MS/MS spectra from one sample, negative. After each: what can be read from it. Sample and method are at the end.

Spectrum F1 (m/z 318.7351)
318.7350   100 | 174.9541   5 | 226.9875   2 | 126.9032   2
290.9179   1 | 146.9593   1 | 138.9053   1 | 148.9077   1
Likely inorganic or metal-containing ion. Elutes at 21.8 min. Energy setting: 25.

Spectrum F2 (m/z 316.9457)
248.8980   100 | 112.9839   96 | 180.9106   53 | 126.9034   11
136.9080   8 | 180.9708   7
Likely inorganic or metal-containing ion. The spectrum may be mixed. Elutes at 21.8 min. Energy setting: 25.

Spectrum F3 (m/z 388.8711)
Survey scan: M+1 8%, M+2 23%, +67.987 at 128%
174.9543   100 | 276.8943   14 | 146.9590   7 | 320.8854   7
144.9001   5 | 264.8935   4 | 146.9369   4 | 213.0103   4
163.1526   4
Likely inorganic or metal-containing ion. Elutes at 21.8 min. Energy setting: 25.

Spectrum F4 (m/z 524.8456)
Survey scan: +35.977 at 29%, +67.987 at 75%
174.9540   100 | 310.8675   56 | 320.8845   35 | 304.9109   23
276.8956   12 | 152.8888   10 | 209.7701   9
Likely inorganic or metal-containing ion. Elutes at 21.8 min. Energy setting: 25.

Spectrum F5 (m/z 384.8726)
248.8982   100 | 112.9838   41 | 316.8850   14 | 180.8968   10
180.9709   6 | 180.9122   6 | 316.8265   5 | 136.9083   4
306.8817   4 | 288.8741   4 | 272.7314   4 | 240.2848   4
Likely inorganic or metal-containing ion. The spectrum may be mixed. Elutes at 21.8 min. Energy setting: 25.

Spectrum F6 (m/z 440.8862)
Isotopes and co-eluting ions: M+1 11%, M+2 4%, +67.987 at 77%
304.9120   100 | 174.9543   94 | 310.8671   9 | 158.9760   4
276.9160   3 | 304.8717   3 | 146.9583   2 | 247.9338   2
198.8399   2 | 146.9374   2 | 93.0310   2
Likely inorganic or metal-containing ion. A better scan would help confirm this. Elutes at 21.8 min. Energy setting: 25.

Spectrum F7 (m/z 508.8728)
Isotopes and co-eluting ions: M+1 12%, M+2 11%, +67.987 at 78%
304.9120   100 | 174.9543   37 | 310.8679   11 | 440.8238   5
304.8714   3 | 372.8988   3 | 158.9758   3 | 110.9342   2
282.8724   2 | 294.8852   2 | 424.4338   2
Likely inorganic or metal-containing ion. Elutes at 21.8 min. Energy setting: 25.

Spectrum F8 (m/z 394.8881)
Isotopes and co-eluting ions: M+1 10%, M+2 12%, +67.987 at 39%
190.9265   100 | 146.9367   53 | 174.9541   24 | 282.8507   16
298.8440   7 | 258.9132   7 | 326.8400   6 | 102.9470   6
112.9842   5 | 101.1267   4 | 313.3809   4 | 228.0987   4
Likely inorganic or metal-containing ion. Elutes at 21.8 min. Energy setting: 25.

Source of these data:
Sample origin: Mus musculus
Mass spectrometer: Thermo Q Exactive Plus Orbitrap
Material: liver
Genotype: wild type
Time: 16 weeks
Treatment: normal diet
Method: negative mode, reversed phase C18
Sample: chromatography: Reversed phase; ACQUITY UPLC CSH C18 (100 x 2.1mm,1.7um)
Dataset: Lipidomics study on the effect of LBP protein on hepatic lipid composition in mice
